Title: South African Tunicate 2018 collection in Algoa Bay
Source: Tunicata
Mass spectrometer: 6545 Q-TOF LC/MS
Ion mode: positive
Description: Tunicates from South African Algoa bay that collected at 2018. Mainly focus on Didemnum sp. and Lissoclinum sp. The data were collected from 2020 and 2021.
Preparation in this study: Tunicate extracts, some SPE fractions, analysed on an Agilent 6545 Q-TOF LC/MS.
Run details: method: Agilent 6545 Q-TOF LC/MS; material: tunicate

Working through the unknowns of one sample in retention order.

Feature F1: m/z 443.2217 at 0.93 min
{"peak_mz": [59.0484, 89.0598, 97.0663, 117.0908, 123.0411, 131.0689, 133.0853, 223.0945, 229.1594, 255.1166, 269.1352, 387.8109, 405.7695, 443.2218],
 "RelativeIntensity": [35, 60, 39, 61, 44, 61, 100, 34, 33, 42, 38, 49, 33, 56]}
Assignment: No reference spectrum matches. Formula: undetermined. Small ions: 89.0598 C4H9O2+, 59.0484 C3H7O+. Often a marker: 89.0598 (polyethylene glycol unit); isomers are possible.

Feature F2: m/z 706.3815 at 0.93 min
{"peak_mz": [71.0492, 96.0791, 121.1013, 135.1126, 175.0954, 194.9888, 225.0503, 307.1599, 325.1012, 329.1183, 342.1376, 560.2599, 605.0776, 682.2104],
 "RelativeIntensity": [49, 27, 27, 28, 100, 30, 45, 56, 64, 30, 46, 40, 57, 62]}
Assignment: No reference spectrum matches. Formula: undetermined. Small ions: 135.1126 C5H15N2O2+, 121.1013 C9H13+, 71.0492 C4H7O+.

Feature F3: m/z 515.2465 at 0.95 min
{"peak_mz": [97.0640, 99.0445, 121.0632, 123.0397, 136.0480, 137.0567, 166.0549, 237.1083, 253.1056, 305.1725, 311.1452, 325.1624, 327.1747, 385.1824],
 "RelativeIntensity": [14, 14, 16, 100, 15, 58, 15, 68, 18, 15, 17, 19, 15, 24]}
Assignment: Tentative composition C21H35N6O9+. The call may need more than this one scan.
Peak formulas, by exact mass: m/z 97.0640 C6H9O+; m/z 99.0445 C5H7O2+; m/z 121.0632 C6H7N3+•; m/z 123.0397 C2H7N2O4+; m/z 305.1725 C14H21N6O2+; m/z 325.1624 C13H21N6O4+; m/z 385.1824 C15H25N6O6+
